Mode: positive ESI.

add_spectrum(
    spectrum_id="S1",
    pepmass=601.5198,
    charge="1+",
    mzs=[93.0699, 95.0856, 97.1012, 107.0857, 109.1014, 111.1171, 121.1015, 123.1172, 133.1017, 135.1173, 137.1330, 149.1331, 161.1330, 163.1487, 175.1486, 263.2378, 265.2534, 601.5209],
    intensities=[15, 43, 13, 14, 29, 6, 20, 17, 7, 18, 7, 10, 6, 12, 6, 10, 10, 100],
    label=["C7H9+", "C7H11+", "C7H13+", "C8H11+", "C8H13+", "C8H15+", "C9H13+", "C9H15+", "C10H13+", "C10H15+", "C10H17+", "C11H17+", "C12H17+", "C12H19+", "C13H19+", "C18H31O+", "C18H33O+", "C39H69O4+ precursor"]
)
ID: Ion C39H69O4+, likely [M+H-H2O]+ of C39H70O5; structure open. Retention time: 15.8 min.

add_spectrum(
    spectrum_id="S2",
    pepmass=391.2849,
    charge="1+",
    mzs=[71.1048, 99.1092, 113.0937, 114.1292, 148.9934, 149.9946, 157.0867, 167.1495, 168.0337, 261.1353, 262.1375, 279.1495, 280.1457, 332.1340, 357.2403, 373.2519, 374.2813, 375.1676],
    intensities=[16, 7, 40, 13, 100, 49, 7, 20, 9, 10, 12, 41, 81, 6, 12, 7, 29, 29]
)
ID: Best ion formula, uncertain: C24H39O4+. Much of the strong signal is not assigned to this ion. Retention time: 15.8 min.

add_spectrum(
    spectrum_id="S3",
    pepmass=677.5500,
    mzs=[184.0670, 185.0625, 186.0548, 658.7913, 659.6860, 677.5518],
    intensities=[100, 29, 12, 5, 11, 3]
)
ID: Best ion formula, uncertain: C37H76N2O6P+. What was isolated is the M+2 isotope of that ion. Retention time: 15.9 min.

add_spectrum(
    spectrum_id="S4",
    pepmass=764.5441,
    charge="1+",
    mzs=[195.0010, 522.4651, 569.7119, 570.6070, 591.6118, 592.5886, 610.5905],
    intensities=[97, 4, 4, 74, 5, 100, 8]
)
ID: Best ion formula, uncertain: C40H79NO10P+. A better scan would help confirm this. Retention time: 16.1 min.

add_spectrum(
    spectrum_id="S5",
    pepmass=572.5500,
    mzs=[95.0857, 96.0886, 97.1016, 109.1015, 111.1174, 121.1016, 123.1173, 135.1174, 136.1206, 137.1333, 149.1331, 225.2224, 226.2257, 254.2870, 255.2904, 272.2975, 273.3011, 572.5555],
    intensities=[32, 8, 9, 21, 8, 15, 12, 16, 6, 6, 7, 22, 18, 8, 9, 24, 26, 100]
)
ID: Low-mass fragments fit 149.1331 C11H17+, 137.1333 C10H17+, 135.1174 C10H15+, 123.1173 C9H15+, 121.1016 C9H13+, 111.1174 C8H15+, 109.1015 C8H13+, 97.1016 C7H13+, 95.0857 C7H11+. Retention time: 16.1 min.

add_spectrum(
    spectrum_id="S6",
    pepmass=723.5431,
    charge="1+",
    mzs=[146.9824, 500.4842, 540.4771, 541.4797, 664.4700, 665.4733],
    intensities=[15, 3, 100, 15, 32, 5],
    label=["C2H5NaO4P+", "", "", "", "C36H68NNaO6P+ (loss of C3H9N)", ""]
)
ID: Tentatively the lipid SM 34:2;O2 (C39H77N2O6P, [M+Na]+). Retention time: 16.3 min.

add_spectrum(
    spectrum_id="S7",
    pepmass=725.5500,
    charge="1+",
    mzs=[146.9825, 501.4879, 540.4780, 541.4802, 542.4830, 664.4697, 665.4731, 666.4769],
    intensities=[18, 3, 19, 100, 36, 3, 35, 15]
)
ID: Tentatively the lipid SM 34:2;O2 (C39H77N2O6P, [M+Na]+). What was isolated is the M+2 isotope of that ion. Retention time: 16.4 min.

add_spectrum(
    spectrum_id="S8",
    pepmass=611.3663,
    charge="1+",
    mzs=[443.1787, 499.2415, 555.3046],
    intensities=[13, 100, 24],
    label=["C28H28O3P+ (loss of C12H24)", "C32H36O3P+ (loss of C8H16)", "C36H44O3P+ (loss of C4H8)"]
)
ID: Best ion formula, uncertain: C40H52O3P+. Retention time: 16.5 min.
Candidates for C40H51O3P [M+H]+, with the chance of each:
  0.10 CC(C)(C)c1ccc(OP(Oc2ccc(-c3ccccc3)cc2)Oc2ccc(C(C)(C)C)cc2C(C)(C)C)c(C(C)(C)C)c1 (in silico)
  0.90 not listed

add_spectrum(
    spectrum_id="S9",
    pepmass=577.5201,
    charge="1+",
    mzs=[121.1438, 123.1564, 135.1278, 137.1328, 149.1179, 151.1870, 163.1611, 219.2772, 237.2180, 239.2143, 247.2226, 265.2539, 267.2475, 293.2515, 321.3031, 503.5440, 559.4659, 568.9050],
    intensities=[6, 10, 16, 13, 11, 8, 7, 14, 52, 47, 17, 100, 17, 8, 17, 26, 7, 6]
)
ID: The ion is C37H69O4+. Retention time: 16.8 min.

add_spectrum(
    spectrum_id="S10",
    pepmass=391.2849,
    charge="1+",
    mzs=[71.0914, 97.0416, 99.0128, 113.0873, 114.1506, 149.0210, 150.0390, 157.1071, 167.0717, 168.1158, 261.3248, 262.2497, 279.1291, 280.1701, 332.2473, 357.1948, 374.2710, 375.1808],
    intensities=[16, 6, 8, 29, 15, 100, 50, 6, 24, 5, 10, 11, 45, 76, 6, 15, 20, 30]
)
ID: Best ion formula, uncertain: C24H39O4+. Much of the strong signal is not assigned to this ion. Retention time: 17.0 min.

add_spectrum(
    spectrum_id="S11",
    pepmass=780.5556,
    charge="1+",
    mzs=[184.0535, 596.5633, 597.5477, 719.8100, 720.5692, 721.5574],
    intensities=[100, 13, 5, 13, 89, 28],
    label=["", "C37H74NO4+ (loss of C7H5O4P)", "C37H73O5+ (loss of C7H6NO3P)", "", "", "C43H78O6P+ (loss of CHNO2)"]
)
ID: Probably PC 36:5, C44H78NO8P, as [M+H]+. Retention time: 17.0 min.

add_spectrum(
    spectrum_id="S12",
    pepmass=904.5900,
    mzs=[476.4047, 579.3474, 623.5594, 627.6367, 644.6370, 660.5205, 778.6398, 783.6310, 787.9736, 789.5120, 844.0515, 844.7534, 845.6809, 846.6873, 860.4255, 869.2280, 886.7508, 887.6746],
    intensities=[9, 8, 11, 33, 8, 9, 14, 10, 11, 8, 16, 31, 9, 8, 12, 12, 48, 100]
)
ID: Best ion formula, uncertain: C47H87NO13P+. Much of the strong signal is not assigned to this ion. Retention time: 17.0 min.

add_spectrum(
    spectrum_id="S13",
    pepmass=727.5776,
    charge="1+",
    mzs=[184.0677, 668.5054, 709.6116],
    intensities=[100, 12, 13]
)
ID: Best ion formula, uncertain: C41H80N2O6P+. A better scan would help confirm this. Retention time: 17.1 min.

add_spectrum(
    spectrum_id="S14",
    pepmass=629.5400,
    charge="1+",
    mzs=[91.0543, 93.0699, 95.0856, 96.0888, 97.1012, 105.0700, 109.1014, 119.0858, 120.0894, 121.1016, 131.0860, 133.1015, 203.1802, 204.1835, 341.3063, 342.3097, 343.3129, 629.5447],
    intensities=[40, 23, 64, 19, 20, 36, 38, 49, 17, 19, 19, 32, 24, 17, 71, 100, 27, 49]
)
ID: Low-mass fragments fit 133.1015 C10H13+, 131.0860 C10H11+, 121.1016 C9H13+, 119.0858 C9H11+, 109.1014 C8H13+, 105.0700 C8H9+, 97.1012 C7H13+, 95.0856 C7H11+, 93.0699 C7H9+, 91.0543 C7H7+. Often a marker: 91.0543 (benzyl or tropylium); isomers are possible. Retention time: 17.1 min.

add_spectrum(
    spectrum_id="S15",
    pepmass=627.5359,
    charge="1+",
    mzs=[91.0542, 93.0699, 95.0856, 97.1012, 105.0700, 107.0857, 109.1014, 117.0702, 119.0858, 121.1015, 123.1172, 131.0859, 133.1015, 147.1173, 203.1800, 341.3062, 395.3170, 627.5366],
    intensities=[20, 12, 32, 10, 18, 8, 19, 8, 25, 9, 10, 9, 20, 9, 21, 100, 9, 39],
    label=["C7H7+", "C7H9+", "C7H11+", "C7H13+", "C8H9+", "C8H11+", "C8H13+", "C9H9+", "C9H11+", "C9H13+", "C9H15+", "C10H11+", "C10H13+", "C11H15+", "C15H23+", "C21H41O3+", "C24H43O4+", "C41H71O4+ precursor"]
)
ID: Best ion formula, uncertain: C41H71O4+. Retention time: 17.2 min.

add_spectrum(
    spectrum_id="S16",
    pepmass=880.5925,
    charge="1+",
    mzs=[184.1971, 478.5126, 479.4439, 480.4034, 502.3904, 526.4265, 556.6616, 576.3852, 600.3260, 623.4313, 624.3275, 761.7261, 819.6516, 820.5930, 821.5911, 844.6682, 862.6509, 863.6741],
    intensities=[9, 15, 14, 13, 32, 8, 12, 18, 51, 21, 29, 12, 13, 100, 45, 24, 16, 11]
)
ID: Best ion formula, uncertain: C45H87NO13P+. A better scan would help confirm this. Retention time: 17.3 min.

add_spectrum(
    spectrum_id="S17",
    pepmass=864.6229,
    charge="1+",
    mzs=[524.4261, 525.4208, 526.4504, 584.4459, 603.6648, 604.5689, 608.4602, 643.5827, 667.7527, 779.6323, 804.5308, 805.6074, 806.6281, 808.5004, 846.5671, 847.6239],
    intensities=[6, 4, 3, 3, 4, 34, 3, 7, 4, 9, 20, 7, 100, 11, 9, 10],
    label=["", "", "", "", "", "C39H74NO3+", "", "C43H79OS+", "", "", "", "", "", "", "", ""]
)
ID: Best ion formula, uncertain: C46H90NO11S+. A better scan would help confirm this. Retention time: 17.3 min.

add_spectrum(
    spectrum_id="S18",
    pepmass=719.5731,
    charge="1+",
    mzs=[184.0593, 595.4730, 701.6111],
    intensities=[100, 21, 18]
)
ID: Best ion formula, uncertain: C39H80N2O7P+. A better scan would help confirm this. Retention time: 17.5 min.

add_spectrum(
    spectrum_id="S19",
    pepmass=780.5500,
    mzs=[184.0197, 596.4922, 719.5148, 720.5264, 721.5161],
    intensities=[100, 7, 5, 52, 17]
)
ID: Best ion formula, uncertain: C44H79NO8P+. Retention time: 17.5 min.

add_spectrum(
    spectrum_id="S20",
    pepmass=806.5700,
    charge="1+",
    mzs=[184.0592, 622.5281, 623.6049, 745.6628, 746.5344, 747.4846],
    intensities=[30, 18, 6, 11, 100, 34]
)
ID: Best ion formula, uncertain: C46H81NO8P+. A better scan would help confirm this. Much of the strong signal is not assigned to this ion. Retention time: 17.6 min.

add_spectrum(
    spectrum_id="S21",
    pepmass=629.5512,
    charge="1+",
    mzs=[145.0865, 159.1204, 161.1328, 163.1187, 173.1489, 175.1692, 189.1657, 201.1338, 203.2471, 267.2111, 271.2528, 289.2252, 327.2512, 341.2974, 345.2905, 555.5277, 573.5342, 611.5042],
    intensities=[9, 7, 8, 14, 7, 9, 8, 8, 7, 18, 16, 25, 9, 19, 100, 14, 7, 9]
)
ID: Best ion formula, uncertain: C41H73O4+. Retention time: 17.8 min.

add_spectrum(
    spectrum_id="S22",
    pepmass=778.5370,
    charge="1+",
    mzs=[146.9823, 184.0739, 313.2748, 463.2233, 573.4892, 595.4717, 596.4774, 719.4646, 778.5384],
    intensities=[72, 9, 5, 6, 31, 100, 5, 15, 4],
    label=["C2H5NaO4P+", "", "C19H37O3+", "C23H37NaO6P+", "", "", "", "C39H69NaO8P+ (loss of C3H9N)", "C42H78NNaO8P+ precursor"]
)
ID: Best ion formula, uncertain: C42H78NNaO8P+. Likely class: Glycerophospholipids. Retention time: 17.9 min.

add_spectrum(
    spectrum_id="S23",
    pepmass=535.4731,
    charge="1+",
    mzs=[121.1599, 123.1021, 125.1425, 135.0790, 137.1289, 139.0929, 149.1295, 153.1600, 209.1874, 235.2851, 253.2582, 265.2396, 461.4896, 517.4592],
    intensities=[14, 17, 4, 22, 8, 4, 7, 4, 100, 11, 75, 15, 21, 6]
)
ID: The ion is C34H63O4+. A better scan would help confirm this. Retention time: 18.0 min.

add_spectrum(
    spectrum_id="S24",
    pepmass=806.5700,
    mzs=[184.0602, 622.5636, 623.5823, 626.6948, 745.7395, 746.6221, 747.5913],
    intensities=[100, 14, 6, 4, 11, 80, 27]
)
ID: Best ion formula, uncertain: C46H81NO8P+. A better scan would help confirm this. Much of the strong signal is not assigned to this ion. Retention time: 18.1 min.

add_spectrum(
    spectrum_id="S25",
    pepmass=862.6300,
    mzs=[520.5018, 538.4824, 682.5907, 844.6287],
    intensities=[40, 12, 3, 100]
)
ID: Best ion formula, uncertain: C46H88NO13+. A better scan would help confirm this. Retention time: 18.3 min.

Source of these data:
Mass spectrometer: LTQ Velos ETD
Study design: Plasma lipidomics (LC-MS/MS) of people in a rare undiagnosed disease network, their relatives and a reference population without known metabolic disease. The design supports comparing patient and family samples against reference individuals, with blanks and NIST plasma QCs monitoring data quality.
Run type: pooled QC
Method: LC-MS/MS lipidomics positive mode
Dataset: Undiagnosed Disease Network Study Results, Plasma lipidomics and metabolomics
